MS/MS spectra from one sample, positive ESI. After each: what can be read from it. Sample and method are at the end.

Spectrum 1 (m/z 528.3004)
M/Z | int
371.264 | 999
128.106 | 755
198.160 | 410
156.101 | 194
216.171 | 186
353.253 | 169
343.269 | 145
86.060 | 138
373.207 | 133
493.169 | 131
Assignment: Tentative composition C24H42N5O8+. Retention 4.9 min.
Fragment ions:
  86.060: C4H8NO+
  128.106: C7H14NO+
  156.101: C8H14NO2+
  198.160: C10H20N3O+
  343.269: C17H35N4O3+
  371.264: C18H35N4O4+
  373.207: C16H29N4O6+

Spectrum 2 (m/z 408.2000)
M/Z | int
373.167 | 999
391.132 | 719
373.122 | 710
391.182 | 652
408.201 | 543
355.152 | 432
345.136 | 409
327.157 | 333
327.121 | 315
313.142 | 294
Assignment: Tentative composition C21H30NO7+. This ion alone may not settle the call. Retention 5.0 min.

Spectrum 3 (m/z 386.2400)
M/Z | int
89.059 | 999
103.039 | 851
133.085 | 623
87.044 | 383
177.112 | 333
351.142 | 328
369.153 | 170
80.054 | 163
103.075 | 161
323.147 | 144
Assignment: Fragments with one fitting formula: 133.085 C6H13O3+, 103.075 C5H11O2+, 103.039 C4H7O3+, 89.059 C4H9O2+, 87.044 C4H7O2+. No confident formula. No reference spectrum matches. Retention 5.0 min.

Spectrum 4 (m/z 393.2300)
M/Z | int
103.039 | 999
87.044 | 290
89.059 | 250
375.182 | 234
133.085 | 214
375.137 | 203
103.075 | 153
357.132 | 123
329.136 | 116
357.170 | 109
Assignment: Fragments with one fitting formula: 133.085 C6H13O3+, 103.075 C5H11O2+, 103.039 C4H7O3+, 89.059 C4H9O2+, 87.044 C4H7O2+. No confident formula. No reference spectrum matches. Retention 5.1 min.

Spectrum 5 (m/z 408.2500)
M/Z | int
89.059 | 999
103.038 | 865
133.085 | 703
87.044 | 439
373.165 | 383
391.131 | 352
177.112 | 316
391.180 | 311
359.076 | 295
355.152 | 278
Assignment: Fragments with one fitting formula: 133.085 C6H13O3+, 103.038 C4H7O3+, 89.059 C4H9O2+, 87.044 C4H7O2+. No confident formula. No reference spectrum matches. Retention 5.2 min.

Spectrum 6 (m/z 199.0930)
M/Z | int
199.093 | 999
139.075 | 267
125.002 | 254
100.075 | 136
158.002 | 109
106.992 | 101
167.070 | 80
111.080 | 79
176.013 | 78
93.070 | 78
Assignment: No confident formula. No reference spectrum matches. Retention 5.2 min.

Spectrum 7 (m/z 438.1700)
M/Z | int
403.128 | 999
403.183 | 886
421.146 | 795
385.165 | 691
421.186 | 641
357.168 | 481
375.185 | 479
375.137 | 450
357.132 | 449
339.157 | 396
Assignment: Tentative composition C19H29NNaO9+. This ion alone may not settle the call. Retention 5.3 min.

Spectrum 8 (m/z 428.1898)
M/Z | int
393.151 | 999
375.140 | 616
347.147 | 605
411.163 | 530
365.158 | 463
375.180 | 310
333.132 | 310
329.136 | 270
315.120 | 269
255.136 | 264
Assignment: C20H30NO9+; most likely C20H26O9 as [M+NH4]+. No structure assigned. Retention 5.3 min.
Fragment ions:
  255.136: C17H19O2+
  315.120: C18H19O5+
  329.136: C19H21O5+ (CH9NO4 lost)
  333.132: C18H21O6+ (C2H9NO3 lost)
  347.147: C19H23O6+ (CH7NO3 lost)
  365.158: C19H25O7+ (CH5NO2 lost)
  411.163: C20H27O9+ (NH3 lost)

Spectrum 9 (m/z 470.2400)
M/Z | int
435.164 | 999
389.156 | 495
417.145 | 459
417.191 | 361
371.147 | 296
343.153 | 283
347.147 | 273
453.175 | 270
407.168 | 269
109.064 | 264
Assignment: Fragments with one fitting formula: 109.064 C7H9O+. No confident formula. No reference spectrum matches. Retention 5.3 min.

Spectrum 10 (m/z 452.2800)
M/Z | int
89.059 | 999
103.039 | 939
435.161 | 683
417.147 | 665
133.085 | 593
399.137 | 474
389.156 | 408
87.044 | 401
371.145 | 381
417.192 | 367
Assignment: Fragments with one fitting formula: 133.085 C6H13O3+, 103.039 C4H7O3+, 89.059 C4H9O2+, 87.044 C4H7O2+. No confident formula. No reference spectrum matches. Retention 5.4 min.

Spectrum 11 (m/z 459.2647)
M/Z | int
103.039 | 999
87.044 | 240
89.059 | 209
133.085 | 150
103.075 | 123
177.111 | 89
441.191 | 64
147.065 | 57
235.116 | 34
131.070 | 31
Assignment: Fragments with one fitting formula: 147.065 C6H11O4+, 133.085 C6H13O3+, 103.075 C5H11O2+, 103.039 C4H7O3+, 89.059 C4H9O2+, 87.044 C4H7O2+. No confident formula. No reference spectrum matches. Retention 5.5 min.

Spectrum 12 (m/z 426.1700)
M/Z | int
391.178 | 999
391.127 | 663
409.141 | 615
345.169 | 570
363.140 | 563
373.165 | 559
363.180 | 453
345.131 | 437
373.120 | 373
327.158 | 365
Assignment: No confident formula. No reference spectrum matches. Retention 5.5 min.

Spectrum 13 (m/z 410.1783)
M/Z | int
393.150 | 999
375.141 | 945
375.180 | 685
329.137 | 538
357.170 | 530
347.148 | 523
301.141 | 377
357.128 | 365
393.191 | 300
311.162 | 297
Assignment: C20H28NO8+; most likely C20H24O8 as [M+NH4]+. No structure assigned. Retention 5.5 min.
Fragment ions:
  301.141: C18H21O4+
  329.137: C19H21O5+ (CH7NO3 lost)
  347.148: C19H23O6+ (CH5NO2 lost)
  375.141: C20H23O7+ (H2O + NH3 lost)

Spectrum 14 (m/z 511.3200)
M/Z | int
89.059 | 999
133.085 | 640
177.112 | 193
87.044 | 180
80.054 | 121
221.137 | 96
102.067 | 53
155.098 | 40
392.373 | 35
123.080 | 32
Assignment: Fragments with one fitting formula: 133.085 C6H13O3+, 89.059 C4H9O2+, 87.044 C4H7O2+. No confident formula. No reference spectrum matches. Retention 5.6 min.

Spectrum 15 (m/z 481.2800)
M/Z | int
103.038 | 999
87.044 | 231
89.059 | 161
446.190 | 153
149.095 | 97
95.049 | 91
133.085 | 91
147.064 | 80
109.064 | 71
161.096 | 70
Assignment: Fragments with one fitting formula: 149.095 C10H13O+, 147.064 C6H11O4+, 133.085 C6H13O3+, 109.064 C7H9O+, 103.038 C4H7O3+, 95.049 C6H7O+, 89.059 C4H9O2+, 87.044 C4H7O2+. No confident formula. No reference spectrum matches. Retention 5.6 min.

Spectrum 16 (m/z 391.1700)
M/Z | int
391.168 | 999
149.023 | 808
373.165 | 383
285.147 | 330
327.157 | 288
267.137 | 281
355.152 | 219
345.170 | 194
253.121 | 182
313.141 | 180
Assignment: No confident formula. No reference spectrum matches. Retention 5.8 min.

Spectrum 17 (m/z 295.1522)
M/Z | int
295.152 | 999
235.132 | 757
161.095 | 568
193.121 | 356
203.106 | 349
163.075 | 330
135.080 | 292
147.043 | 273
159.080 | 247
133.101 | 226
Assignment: Tentative composition C16H23O5+. Retention 5.8 min.
Fragment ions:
  133.101: C10H13+
  135.080: C9H11O+
  147.043: C9H7O2+
  159.080: C11H11O+
  161.095: C11H13O+
  163.075: C10H11O2+
  193.121: C12H17O2+
  203.106: C13H15O2+ (C3H8O3 lost)
  235.132: C14H19O3+ (C2H4O2 lost)
  295.152: C16H23O5+ (precursor)

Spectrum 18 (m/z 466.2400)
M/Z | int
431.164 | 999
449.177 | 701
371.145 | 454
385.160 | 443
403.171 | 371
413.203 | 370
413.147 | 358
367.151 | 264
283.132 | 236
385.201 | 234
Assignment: Tentative composition C24H36NO8+. A better scan would help confirm this. Retention 5.9 min.

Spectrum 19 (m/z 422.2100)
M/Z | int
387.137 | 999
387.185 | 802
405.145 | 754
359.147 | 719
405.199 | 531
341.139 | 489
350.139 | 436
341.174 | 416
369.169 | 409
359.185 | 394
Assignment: No confident formula. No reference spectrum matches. Retention 5.9 min.

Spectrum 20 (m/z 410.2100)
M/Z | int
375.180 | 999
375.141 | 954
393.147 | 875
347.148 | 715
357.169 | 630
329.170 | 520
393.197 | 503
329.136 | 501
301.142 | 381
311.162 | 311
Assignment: No confident formula. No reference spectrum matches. Retention 5.9 min.

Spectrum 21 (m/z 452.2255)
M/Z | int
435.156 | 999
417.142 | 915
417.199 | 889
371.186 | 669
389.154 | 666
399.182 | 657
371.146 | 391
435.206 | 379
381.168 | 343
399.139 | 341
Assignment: The ion is C23H34NO8+. A better scan would help confirm this. Retention 6.0 min.

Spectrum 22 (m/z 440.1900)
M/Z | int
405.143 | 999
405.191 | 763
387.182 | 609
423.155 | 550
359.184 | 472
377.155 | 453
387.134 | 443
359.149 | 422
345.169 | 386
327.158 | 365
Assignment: C21H30NO9+; most likely C21H26O9 as [M+NH4]+. No structure assigned. Retention 6.0 min.

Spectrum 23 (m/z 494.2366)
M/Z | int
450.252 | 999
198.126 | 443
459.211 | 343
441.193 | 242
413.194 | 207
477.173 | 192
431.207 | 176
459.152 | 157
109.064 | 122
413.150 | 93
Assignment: Fragments with one fitting formula: 109.064 C7H9O+. No confident formula. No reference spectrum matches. Retention 6.0 min.

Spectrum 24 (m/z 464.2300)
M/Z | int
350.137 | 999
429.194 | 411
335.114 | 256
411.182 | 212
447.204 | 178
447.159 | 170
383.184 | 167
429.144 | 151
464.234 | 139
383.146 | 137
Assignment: Neutral losses: NH3 to 447.204, H2O + NH3 to 429.194. No confident formula. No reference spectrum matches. Retention 6.0 min.

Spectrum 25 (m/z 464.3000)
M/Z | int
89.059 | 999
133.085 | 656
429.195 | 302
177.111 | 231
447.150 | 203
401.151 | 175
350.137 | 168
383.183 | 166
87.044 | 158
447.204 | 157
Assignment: Fragments with one fitting formula: 133.085 C6H13O3+, 89.059 C4H9O2+, 87.044 C4H7O2+. No confident formula. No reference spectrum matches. Retention 6.0 min.

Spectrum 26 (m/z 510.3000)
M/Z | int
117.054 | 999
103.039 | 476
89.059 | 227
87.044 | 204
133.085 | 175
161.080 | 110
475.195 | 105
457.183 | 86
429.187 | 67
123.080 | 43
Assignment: Fragments with one fitting formula: 161.080 C7H13O4+, 133.085 C6H13O3+, 117.054 C5H9O3+, 103.039 C4H7O3+, 89.059 C4H9O2+, 87.044 C4H7O2+. No confident formula. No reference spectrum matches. Retention 6.1 min.

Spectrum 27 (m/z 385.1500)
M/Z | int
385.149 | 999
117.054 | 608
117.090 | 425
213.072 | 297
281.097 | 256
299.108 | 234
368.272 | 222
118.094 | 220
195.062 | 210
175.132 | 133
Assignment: Fragments with one fitting formula: 117.090 C6H13O2+, 117.054 C5H9O3+. No confident formula. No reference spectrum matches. Retention 6.2 min.

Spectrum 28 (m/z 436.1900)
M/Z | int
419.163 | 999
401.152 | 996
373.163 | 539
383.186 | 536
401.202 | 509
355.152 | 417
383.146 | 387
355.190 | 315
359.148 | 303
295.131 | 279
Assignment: Tentative composition C20H31NNaO8+. This ion alone may not settle the call. Retention 6.2 min.

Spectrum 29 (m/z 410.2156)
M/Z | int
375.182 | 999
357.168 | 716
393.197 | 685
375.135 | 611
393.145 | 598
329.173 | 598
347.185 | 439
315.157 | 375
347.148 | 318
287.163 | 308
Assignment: C21H32NO7+; most likely C21H28O7 as [M+NH4]+. No structure assigned. Retention 6.3 min.
Fragment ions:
  287.163: C18H23O3+
  315.157: C19H23O4+ (C2H9NO3 lost)
  329.173: C20H25O4+ (CH7NO3 lost)
  347.148: C19H23O6+ (C2H9NO lost)
  347.185: C20H27O5+ (CH5NO2 lost)
  357.168: C21H25O5+ (2 H2O + NH3 lost)

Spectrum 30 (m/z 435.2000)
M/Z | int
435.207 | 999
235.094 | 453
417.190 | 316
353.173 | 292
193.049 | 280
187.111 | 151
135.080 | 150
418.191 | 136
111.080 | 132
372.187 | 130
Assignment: Neutral losses: H2O to 417.190. Fragments with one fitting formula: 135.080 C9H11O+, 111.080 C7H11O+. No confident formula. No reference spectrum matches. Retention 6.3 min.

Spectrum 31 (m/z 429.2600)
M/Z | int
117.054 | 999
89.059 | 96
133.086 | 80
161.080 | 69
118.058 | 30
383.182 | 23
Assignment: Fragments with one fitting formula: 161.080 C7H13O4+, 133.086 C6H13O3+, 117.054 C5H9O3+, 89.059 C4H9O2+. Tentative formulas, best first: C26H37O5+, score 0.28. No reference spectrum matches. Retention 6.3 min.

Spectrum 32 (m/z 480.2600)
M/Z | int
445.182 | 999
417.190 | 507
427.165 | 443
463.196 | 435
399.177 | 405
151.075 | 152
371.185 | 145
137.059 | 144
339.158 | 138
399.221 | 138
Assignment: Fragments with one fitting formula: 151.075 C9H11O2+. No confident formula. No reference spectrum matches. Retention 6.4 min.

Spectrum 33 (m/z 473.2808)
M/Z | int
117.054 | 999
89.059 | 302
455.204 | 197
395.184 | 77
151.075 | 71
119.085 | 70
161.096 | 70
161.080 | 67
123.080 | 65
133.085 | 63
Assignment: Fragments with one fitting formula: 161.080 C7H13O4+, 133.085 C6H13O3+, 123.080 C8H11O+, 119.085 C9H11+, 117.054 C5H9O3+, 89.059 C4H9O2+. Tentative formulas, best first: C27H41N2O3S+, score 0.21. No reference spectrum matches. Retention 6.5 min.

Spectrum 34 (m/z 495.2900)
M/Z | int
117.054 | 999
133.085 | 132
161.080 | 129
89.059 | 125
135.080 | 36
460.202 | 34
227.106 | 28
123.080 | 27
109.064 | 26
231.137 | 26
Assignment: Fragments with one fitting formula: 161.080 C7H13O4+, 133.085 C6H13O3+, 117.054 C5H9O3+, 89.059 C4H9O2+. Tentative formulas, best first: C22H43N2O10+, score 0.21; C25H44NaO8+, score 0.15. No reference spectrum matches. Retention 6.6 min.

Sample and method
Source given for the study: environmental samples
Instrument: Q Exactive
Material: soil dissolved organic matter
Setting: Amazon rain-forest soil
Method: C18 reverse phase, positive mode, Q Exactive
Extract: solid phase extraction (PPL), methanol
Data set: Soil DOM
MassIVE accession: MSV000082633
